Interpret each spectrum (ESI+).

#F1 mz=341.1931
{{55.018, 41} [C3H3O+] {71.049, 44} [C4H7O+] {83.049, 40} [C5H7O+] {89.059, 95} [C4H9O2+] {91.057, 74} {99.044, 999} [C5H7O2+] {100.047, 51} {101.059, 50} [C5H9O2+] {107.049, 141} [C7H7O+] {121.064, 60} [C8H9O+] {133.085, 27} {149.058, 133} [C9H9O2+] {161.078, 24} {163.110, 98} [C11H15O+] {267.120, 137} [C14H19O5+] {282.276, 27}}
Assignment: Likely formula C18H28O6 ([M+H]+, ion C18H29O6+). tR 14.6 min.
Possible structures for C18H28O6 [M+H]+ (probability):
- CC(C)(C)c1cc(CCC(=O)OCC(CO)(CO)CO)ccc1O (in silico) 0.16
- none of these 0.84

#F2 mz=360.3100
{{104.070, 999} [C4H10NO2+] {105.074, 32} {107.966, 47} {122.080, 156} [C4H12NO3+] {298.308, 328} [C19H40NO+] {299.312, 74} {324.306, 37} {342.298, 81} [C20H40NO3+]}
Assignment: Likely formula C20H41NO4 ([M+H]+, ion C20H42NO4+). A better scan would help confirm this. tR 14.5 min.
Possible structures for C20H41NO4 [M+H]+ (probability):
- [2-amino-3-hydroxy-2-(hydroxymethyl)propyl] hexadecanoate, CCCCCCCCCCCCCCCC(=O)OCC(N)(CO)CO 0.33
- [bis(2-hydroxyethyl)amino] hexadecanoate, CCCCCCCCCCCCCCCC(=O)ON(CCO)CCO 0.05
- none of these 0.62

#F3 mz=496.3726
{{86.096, 132} [C5H12N+] {100.111, 24} {104.107, 999} [C5H14NO+] {105.110, 40} {124.999, 43} [C2H6O4P+] {184.072, 176} [C5H15NO4P+] {236.775, 23} {322.795, 25} {490.393, 22}}
Assignment: Probably LPC O-17:0, C25H54NO6P, as [M+H]+. tR 14.5 min.

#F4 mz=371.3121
{{55.055, 55} [C4H7+] {56.050, 106} {57.070, 256} [C4H9+ (piece *CCCC)] {71.086, 361} [C5H11+] {72.089, 22} {83.049, 55} [C5H7O+] {86.060, 136} {91.057, 22} {92.071, 24} {101.059, 799} [C5H9O2+] {102.062, 29} {104.070, 535} {111.044, 655} [C6H7O2+] {112.047, 23} {122.081, 140} {124.086, 115} {129.054, 999} [C6H9O3+] {130.057, 56} {147.064, 625} [C6H11O4+] {148.068, 33}}
Assignment: Likely Di(2-ethylhexyl) adipate, CCCCC(CC)COC(=O)CCCCC(=O)OCC(CC)CCCC (C22H42O4, [M+H]+). tR 14.5 min.
Possible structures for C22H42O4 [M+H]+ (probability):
- Di(2-ethylhexyl) adipate, CCCCC(CC)COC(=O)CCCCC(=O)OCC(CC)CCCC 0.86
- none of these 0.14

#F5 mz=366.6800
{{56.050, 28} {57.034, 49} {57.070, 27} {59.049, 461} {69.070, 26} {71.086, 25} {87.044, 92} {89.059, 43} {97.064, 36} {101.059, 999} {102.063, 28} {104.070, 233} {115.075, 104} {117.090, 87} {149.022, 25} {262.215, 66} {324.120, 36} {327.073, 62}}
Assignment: Low-mass fragments fit 115.075 C6H11O2+, 104.070 C4H10NO2+, 101.059 C5H9O2+, 87.044 C4H7O2+, 59.049 C3H7O+. No formula scored well. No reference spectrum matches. tR 14.6 min.

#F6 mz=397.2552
{{57.070, 24} {71.049, 103} [C4H7O+] {83.049, 112} [C5H7O+] {101.059, 198} [C5H9O2+] {107.049, 300} [C7H7O+ hydroxybenzyl] {119.070, 110} [C5H11O3+ (piece *CC(CO)(CO)CO)] {149.059, 347} [C9H9O2+] {150.062, 31} {159.079, 26} {161.080, 45} [C7H13O4+] {163.110, 187} [C11H15O+] {164.114, 21} {219.172, 163} [C15H23O+ (piece *Cc1cc(C(C)(C)C)c(O)c(C(C)(C)C)c1)] {220.176, 26} {267.120, 999} [C14H19O5+] {268.124, 160} {323.182, 136} [C18H27O5+] {324.184, 29}}
Assignment: Likely CC(C)(C)c1cc(CCC(=O)OCC(CO)(CO)CO)cc(C(C)(C)C)c1O (C22H36O6, [M+H]+). tR 14.5 min.
Possible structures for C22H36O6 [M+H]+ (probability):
- CC(C)(C)c1cc(CCC(=O)OCC(CO)(CO)CO)cc(C(C)(C)C)c1O 0.70
- CC(C)(C)c1cc(CCC(=O)C(O)C(CO)(CO)CO)cc(C(C)(C)C)c1O 0.03
- none of these 0.27

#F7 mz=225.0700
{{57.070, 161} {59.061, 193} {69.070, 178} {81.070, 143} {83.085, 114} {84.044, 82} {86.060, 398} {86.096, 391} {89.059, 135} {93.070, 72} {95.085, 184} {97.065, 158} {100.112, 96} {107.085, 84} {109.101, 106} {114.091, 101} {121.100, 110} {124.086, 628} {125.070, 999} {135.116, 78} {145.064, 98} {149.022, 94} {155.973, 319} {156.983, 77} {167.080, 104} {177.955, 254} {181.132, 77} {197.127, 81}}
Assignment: Low-mass fragments fit 121.100 C9H13+, 109.101 C8H13+, 107.085 C8H11+, 97.065 C6H9O+, 95.085 C7H11+, 93.070 C7H9+, 86.060 C4H8NO+, 84.044 C4H6NO+, 83.085 C6H11+, 81.070 C6H9+, 69.070 C5H9+, 59.061 C2H7N2+, 57.070 C4H9+. No formula scored well. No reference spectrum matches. tR 14.5 min.

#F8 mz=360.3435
{{56.050, 63} [C3H6N+] {57.070, 78} [C4H9+] {70.065, 58} [C4H8N+] {71.086, 57} [C5H11+] {85.101, 44} [C6H13+] {86.060, 102} [C4H8NO+] {88.076, 150} [C4H10NO+] {95.085, 33} {102.091, 107} [C5H12NO+] {104.070, 402} [C4H10NO2+] {107.966, 201} {122.080, 62} [C4H12NO3+] {298.308, 999} [C19H40NO+] {299.311, 216} {316.318, 22} {324.305, 118} {325.310, 39} {342.336, 81} [C21H44NO2+] {360.345, 974} [C21H46NO3+ precursor]}
Assignment: Likely formula C21H45NO3 ([M+H]+, ion C21H46NO3+). tR 14.4 min.
Possible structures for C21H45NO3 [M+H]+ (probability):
- CCCCCCCCCCCCCCCN(CCO)CCOCCO (in silico) 0.21
- none of these 0.79

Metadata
Organism: Theonella swinhoei
MS platform: Q Exactive
Sample: strain: yellow chemotype
Study: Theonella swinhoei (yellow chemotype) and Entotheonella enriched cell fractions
